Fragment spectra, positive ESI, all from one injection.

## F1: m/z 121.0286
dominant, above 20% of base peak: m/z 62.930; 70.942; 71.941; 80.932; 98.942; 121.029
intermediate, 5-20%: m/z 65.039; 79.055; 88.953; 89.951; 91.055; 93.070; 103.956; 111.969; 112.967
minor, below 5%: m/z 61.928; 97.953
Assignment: Ion formula C7H5O2+; adduct and structure open. May be an in-source fragment. Some main peaks are unassigned, so the spectrum may be mixed. Retention time: 6.8 min.

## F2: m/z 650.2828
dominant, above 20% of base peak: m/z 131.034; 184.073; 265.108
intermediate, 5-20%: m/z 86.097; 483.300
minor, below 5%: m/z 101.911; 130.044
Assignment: Tentative formulas, best first: C27H49NNaO13S+, score 0.54; C32H44NO13+, score 0.32. Top candidate: [M+Na]+ of C27H49NO13S. Assuming C27H49NNaO13S+: peaks explained: 483.300 C23H47O8S+, 265.108 C14H17O5+, 131.034 C5H7O4+, 86.097 C5H12N+. Retention time: 6.8 min.

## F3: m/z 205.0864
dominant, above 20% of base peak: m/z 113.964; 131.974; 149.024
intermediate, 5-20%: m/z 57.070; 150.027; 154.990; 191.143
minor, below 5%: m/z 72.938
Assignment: Likely Monobutyl phthalate, CCCCOC(=O)c1ccccc1C(=O)O (C12H14O4, [M+H-H2O]+). Class: Benzene and substituted derivatives. Retention time: 6.8 min.
Peaks:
57.070 C4H9+ (*CCCC)
149.024 C8H5O3+ (*C(=O)c1ccccc1C(=O)O)
Possible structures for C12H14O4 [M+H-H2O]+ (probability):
Monobutyl phthalate, CCCCOC(=O)c1ccccc1C(=O)O (74%)
other (26%)

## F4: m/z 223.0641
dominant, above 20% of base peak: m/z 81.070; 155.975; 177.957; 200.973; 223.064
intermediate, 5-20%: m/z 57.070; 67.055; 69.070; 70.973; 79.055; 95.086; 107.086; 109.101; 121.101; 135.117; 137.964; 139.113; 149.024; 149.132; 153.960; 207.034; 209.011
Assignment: Reads as inorganic or metal-containing ion. A better scan would help confirm this. Retention time: 6.8 min.

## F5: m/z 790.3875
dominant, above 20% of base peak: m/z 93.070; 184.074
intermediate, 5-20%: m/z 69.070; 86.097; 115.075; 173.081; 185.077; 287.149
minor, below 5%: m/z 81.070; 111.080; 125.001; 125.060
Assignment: Fragments with one fitting formula: 93.070 C7H9+, 86.097 C5H12N+, 69.070 C5H9+. Retention time: 6.8 min.

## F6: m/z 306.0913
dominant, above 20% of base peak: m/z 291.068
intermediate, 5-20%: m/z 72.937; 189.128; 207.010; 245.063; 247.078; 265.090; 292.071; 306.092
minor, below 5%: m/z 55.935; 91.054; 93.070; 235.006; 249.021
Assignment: Ion formula probably C14H16N3O3S+. Retention time: 6.8 min.
Peaks:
91.054 C7H7+
93.070 C7H9+
291.068 C13H13N3O3S+•
306.092 C14H16N3O3S+ (precursor)

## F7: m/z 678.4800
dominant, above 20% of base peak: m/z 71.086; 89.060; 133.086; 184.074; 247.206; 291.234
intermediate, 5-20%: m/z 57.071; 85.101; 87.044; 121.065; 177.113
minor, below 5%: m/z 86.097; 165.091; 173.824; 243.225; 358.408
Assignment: Fragments with one fitting formula: 133.086 C6H13O3+, 121.065 C8H9O+, 89.060 C4H9O2+, 87.044 C4H7O2+, 85.101 C6H13+, 71.086 C5H11+, 57.071 C4H9+. Retention time: 6.8 min.

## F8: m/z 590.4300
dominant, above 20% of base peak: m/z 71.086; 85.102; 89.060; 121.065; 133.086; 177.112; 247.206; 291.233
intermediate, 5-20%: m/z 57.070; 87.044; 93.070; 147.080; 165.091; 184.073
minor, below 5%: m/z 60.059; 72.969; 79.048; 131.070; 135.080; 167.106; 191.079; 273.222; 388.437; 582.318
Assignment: Tentatively CCCCCCCCCc1ccc(OCCOCCOCCOCCOCCOCCOCCOCCO)cc1 or a related isomer (C31H56O9, [M+NH4]+). Class: Phenol ethers. Retention time: 6.9 min.
Peaks:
57.070 C4H9+
71.086 C5H11+
85.102 C6H13+
87.044 C4H7O2+
93.070 C7H9+
121.065 C8H9O+
135.080 C9H11O+
147.080 C10H11O+
165.091 C10H13O2+
184.073 C9H12O4+•
247.206 C17H27O+
273.222 C19H29O+
291.233 C19H31O2+
Possible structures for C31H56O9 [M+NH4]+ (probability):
CCCCCCCCCc1ccc(OCCOCCOCCOCCOCCOCCOCCOCCO)cc1 (42%)
CCCCCCC(C)(C)c1ccc(OCCOCCOCCOCCOCCOCCOCCOCCO)cc1 (7%)
CCC(C)CCC(CC)c1ccc(OCCOCCOCCOCCOCCOCCOCCOCCO)cc1 (3%)
other (48%)

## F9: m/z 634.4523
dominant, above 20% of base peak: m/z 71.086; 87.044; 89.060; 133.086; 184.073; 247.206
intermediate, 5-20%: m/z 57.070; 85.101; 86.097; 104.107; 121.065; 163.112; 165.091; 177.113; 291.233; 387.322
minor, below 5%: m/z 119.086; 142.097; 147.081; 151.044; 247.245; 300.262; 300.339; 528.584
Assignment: Fragments with one fitting formula: 163.112 C11H15O+, 133.086 C6H13O3+, 104.107 C5H14NO+, 89.060 C4H9O2+, 87.044 C4H7O2+, 86.097 C5H12N+, 85.101 C6H13+, 71.086 C5H11+, 57.070 C4H9+. Retention time: 6.9 min.

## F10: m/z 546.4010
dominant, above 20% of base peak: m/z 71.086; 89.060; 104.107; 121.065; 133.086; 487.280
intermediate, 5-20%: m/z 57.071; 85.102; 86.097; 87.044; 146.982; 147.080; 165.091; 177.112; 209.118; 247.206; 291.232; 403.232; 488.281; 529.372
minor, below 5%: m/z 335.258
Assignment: Ion formula probably C29H56NO8+. Retention time: 6.9 min.
Peaks:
57.071 C4H9+
71.086 C5H11+
85.102 C6H13+
87.044 C4H7O2+
121.065 C8H9O+
147.080 C10H11O+
165.091 C10H13O2+
209.118 C12H17O3+
247.206 C17H27O+
291.232 C19H31O2+

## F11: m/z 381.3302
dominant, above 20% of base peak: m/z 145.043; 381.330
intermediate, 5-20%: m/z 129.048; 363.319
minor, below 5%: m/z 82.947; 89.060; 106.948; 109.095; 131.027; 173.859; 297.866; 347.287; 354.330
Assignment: Losses from the precursor: H2O to 363.319. Fragments with one fitting formula: 89.060 C4H9O2+. Retention time: 7.0 min.

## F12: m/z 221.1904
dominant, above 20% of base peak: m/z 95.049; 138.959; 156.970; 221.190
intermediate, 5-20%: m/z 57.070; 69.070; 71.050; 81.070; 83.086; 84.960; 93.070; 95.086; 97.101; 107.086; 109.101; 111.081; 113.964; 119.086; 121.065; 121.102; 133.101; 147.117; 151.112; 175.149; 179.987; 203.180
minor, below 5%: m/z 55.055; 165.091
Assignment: Ion formula C15H25O+; adduct and structure open. This ion alone may not settle the call. Retention time: 7.0 min.

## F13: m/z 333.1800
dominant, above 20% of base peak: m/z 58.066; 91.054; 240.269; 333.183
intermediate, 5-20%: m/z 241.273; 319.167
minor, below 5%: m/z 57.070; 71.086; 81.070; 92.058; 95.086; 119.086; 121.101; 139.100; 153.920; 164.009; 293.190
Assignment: Fragments with one fitting formula: 119.086 C9H11+, 95.086 C7H11+, 91.054 C7H7+, 81.070 C6H9+, 71.086 C5H11+, 58.066 C3H8N+, 57.070 C4H9+. Retention time: 7.0 min.

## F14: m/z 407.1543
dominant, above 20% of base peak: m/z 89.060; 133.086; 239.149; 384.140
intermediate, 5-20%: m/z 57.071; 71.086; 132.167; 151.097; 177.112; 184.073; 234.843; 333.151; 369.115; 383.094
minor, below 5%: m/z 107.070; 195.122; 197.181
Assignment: Fragments with one fitting formula: 89.060 C4H9O2+, 71.086 C5H11+, 57.071 C4H9+. Tentative formulas, best first: C15H28NaO11+, score 0.26; C21H27O6S+, score 0.08. Retention time: 7.0 min.

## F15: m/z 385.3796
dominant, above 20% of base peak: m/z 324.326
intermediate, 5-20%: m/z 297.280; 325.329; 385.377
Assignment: Tentatively N,N-dimethyl-3-(octadecanoylamino)propan-1-amine oxide, CCCCCCCCCCCCCCCCCC(=O)NCCC[N+](C)(C)[O-] or a related isomer (C23H48N2O2, [M+H]+). Retention time: 7.1 min.
Peaks:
297.280 C19H37O2+ (C4H12N2 lost)
324.326 C21H42NO+ (C2H7NO lost)
385.377 C23H49N2O2+ (precursor)
Possible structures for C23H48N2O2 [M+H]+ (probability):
N,N-dimethyl-3-(octadecanoylamino)propan-1-amine oxide, CCCCCCCCCCCCCCCCCC(=O)NCCC[N+](C)(C)[O-] (59%)
CC(C)CCCCCCCCCCCCCCC(=O)NCCC[N+](C)(C)[O-] (5%)
other (36%)

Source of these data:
Organism or sample type: Mus musculus
Acquired on: Q Exactive
Study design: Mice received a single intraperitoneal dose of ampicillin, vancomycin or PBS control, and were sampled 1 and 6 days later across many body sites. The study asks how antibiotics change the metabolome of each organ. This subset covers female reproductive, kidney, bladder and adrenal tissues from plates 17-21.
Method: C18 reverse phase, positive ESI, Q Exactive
Extract: methanol-water (1:1)
Material: vagina
Sex: female
Title: ABX 3D Mouse Plates 17-21
Tags: Antibiotics, mouse models
Accession: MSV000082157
